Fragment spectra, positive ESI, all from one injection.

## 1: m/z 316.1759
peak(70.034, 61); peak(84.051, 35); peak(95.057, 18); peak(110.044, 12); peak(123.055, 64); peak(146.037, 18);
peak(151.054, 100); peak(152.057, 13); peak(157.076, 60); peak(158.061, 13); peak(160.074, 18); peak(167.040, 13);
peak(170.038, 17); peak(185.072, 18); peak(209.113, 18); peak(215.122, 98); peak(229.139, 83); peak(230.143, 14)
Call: By mass alone: 157.076 C10H9N2+. No confident formula. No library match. RT = 1.7 min

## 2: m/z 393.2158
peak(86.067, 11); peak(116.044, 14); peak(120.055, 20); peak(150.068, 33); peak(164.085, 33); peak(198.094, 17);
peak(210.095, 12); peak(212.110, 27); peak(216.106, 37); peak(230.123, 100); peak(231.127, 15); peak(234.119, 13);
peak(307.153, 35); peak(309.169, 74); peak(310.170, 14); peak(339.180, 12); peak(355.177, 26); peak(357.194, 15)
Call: Losses from the precursor: 2 H2O to 357.194. No confident formula. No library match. RT = 1.3 min

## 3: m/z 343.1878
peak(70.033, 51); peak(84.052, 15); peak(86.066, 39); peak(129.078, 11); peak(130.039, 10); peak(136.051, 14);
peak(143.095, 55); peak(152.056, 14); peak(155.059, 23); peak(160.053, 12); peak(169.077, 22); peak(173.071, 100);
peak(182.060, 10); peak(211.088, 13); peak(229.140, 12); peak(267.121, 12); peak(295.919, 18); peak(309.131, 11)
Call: By mass alone: 130.039 C7H4N3+. No confident formula. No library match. RT = 1.7 min

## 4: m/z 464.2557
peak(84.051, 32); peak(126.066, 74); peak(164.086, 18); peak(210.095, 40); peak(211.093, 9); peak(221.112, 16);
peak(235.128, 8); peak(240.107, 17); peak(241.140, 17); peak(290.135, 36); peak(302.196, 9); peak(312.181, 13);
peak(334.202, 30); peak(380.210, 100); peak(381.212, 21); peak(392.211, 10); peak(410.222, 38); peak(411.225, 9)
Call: Losses from the precursor: 3 H2O to 410.222. By mass alone: 126.066 C5H8N3O+. No confident formula. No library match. RT = 1.2 min

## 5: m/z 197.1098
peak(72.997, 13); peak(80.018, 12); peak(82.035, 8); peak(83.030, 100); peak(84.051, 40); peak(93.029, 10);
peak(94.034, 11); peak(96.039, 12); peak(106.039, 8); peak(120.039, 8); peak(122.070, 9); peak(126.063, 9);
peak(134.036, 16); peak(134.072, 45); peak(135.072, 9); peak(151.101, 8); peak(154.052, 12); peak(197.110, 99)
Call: No confident formula. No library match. RT = 1.5 min

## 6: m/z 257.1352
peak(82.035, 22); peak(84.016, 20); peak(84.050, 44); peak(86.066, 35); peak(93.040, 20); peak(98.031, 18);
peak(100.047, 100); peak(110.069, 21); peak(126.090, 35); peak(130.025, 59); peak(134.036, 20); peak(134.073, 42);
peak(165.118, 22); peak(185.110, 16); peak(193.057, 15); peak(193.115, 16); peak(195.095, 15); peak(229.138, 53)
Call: No confident formula. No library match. RT = 1.3 min

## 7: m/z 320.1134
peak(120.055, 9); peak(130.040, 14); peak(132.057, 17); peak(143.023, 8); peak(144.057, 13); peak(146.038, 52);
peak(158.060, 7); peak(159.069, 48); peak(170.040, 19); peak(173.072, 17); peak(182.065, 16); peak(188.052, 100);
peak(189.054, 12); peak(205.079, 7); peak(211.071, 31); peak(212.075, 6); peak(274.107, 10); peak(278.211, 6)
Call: Losses from the precursor: CH2O2 to 274.107. By mass alone: 120.055 C6H6N3+. No confident formula. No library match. RT = 2.0 min

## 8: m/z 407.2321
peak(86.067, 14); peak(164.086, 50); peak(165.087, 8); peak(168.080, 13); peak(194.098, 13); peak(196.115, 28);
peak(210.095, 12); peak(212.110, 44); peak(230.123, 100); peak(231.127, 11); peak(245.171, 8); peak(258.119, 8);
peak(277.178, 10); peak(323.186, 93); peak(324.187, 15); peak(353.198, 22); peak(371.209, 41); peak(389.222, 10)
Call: Losses from the precursor: 2 H2O to 371.209, 3 H2O to 353.198. No confident formula. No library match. RT = 2.1 min

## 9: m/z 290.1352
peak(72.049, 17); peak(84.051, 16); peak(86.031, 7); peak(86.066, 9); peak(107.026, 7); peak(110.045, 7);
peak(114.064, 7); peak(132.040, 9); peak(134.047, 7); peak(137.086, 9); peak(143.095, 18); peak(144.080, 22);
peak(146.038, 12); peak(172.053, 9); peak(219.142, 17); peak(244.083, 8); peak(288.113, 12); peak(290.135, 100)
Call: No confident formula. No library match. RT = 1.2 min

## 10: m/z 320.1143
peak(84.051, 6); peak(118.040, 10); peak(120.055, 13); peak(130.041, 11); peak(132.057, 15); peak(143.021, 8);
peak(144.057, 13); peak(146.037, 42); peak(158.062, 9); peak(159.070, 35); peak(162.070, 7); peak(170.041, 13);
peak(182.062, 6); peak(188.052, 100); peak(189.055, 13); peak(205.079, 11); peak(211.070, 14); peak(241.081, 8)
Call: By mass alone: 120.055 C6H6N3+, 118.040 C6H4N3+. No confident formula. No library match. RT = 2.0 min

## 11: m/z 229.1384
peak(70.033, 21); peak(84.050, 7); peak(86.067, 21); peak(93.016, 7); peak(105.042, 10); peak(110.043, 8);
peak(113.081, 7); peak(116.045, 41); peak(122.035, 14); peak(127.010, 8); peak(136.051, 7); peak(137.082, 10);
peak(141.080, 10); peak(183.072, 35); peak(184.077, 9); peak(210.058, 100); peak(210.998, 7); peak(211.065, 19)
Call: No confident formula. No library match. RT = 1.5 min

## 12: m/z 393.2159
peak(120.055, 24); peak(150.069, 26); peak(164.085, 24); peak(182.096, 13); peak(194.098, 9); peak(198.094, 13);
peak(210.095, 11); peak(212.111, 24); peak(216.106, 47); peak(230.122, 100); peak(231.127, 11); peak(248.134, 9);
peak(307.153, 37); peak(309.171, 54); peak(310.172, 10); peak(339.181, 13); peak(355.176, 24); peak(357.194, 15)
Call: Losses from the precursor: 2 H2O to 357.194. By mass alone: 120.055 C6H6N3+. No confident formula. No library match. RT = 1.4 min

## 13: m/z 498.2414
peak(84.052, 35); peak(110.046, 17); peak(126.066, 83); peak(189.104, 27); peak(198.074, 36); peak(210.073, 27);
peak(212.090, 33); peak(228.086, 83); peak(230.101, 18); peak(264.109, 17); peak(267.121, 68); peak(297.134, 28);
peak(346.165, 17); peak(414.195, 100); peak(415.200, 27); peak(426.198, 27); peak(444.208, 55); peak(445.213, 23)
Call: Losses from the precursor: 3 H2O to 444.208. No confident formula. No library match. RT = 1.5 min

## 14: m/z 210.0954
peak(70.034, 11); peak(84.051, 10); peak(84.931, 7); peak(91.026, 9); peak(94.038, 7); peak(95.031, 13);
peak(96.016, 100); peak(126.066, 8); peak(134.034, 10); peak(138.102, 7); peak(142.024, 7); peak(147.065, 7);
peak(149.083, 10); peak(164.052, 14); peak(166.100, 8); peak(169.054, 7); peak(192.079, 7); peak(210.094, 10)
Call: Losses from the precursor: C2H6O to 164.052. No confident formula. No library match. RT = 1.5 min

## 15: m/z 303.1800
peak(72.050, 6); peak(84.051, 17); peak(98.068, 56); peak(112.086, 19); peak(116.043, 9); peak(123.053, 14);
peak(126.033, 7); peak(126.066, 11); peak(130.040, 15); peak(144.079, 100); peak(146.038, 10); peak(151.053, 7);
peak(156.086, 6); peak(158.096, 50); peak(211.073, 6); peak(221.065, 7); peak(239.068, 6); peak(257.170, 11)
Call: By mass alone: 158.096 C11H12N+. No confident formula. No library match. RT = 1.9 min

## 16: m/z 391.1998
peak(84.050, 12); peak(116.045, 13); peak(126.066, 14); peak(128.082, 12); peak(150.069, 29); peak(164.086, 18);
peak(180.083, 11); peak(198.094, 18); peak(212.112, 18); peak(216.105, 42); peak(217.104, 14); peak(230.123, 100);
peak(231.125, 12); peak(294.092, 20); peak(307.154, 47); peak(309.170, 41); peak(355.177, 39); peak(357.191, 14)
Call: Losses from the precursor: 2 H2O to 355.177. By mass alone: 128.082 C5H10N3O+. No confident formula. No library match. RT = 1.7 min

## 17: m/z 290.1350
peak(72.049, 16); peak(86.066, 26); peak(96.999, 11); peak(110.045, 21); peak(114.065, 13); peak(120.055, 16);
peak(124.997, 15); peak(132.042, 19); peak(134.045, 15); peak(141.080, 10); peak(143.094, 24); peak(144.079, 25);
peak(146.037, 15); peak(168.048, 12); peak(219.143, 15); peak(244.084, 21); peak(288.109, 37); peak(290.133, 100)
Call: By mass alone: 120.055 C6H6N3+. No confident formula. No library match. RT = 1.2 min

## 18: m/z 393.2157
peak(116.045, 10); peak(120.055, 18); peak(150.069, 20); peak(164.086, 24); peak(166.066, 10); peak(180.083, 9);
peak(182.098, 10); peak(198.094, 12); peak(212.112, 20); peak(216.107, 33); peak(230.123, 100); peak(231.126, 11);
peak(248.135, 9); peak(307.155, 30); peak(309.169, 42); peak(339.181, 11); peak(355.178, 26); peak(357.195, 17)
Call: Losses from the precursor: 2 H2O to 357.195. By mass alone: 120.055 C6H6N3+. No confident formula. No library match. RT = 1.4 min

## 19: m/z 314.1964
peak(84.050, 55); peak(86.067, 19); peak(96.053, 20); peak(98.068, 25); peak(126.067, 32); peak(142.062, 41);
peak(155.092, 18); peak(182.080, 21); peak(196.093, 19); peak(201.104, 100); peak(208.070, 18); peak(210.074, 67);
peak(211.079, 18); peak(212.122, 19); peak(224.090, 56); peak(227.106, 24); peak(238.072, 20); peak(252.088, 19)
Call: By mass alone: 155.092 C6H11N4O+. No confident formula. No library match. RT = 2.0 min

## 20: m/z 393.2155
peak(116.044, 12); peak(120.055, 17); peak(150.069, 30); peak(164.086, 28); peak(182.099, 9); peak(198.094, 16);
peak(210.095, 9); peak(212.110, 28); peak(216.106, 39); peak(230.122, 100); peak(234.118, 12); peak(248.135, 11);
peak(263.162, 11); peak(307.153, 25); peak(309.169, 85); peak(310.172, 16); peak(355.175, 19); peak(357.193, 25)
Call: Losses from the precursor: 2 H2O to 357.193. No confident formula. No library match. RT = 1.3 min

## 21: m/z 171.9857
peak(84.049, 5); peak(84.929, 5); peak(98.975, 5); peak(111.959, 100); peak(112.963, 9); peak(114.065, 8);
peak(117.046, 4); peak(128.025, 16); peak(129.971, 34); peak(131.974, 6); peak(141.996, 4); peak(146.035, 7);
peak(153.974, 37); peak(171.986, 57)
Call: Likely inorganic or metal-containing ion. RT = 1.3 min

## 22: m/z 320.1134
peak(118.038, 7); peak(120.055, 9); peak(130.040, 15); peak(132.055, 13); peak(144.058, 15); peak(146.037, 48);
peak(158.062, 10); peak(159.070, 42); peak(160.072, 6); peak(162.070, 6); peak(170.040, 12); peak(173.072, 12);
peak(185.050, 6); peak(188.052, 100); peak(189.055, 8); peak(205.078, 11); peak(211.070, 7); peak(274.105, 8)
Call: By mass alone: 132.055 C7H6N3+, 130.040 C7H4N3+, 120.055 C6H6N3+. No confident formula. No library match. RT = 2.1 min

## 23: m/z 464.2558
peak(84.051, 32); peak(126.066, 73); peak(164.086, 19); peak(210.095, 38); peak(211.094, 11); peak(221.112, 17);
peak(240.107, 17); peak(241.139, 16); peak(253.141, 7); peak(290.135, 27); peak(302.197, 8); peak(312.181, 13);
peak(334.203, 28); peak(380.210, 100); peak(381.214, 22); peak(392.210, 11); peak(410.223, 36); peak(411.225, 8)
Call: Losses from the precursor: 3 H2O to 410.223. By mass alone: 126.066 C5H8N3O+. No confident formula. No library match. RT = 1.2 min

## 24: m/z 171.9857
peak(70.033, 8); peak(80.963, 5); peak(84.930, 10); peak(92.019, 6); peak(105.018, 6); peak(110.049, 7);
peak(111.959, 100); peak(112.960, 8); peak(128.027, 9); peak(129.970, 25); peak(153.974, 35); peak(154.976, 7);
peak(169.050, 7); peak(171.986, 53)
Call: Likely inorganic or metal-containing ion. RT = 1.4 min

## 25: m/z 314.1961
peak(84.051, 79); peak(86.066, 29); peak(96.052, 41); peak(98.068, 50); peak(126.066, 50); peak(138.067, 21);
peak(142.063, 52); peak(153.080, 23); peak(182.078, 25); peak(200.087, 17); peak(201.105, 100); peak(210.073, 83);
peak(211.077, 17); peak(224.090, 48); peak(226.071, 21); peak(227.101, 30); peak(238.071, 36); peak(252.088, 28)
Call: By mass alone: 126.066 C5H8N3O+. No confident formula. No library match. RT = 2.0 min

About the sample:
Organism: Amycolatopsis sp. AA4
Mass spectrometer: impact HD
Study design: Amycolatopsis sp. AA4 was grown on ISP2 agar and extracted to profile its metabolites by LC-MS/MS. Culture extracts are run alongside uninoculated medium controls, analysis blanks and pooled QC samples.
This injection: genome: CP024894; method: C18 reversed phase, positive ESI, Q-TOF (impact HD); medium: ISP2 agar; extract: 50% methanol in water; strain: AA4; time: 4 days
Dataset: Amycolatopsis sp AA4 - small dataset
Repository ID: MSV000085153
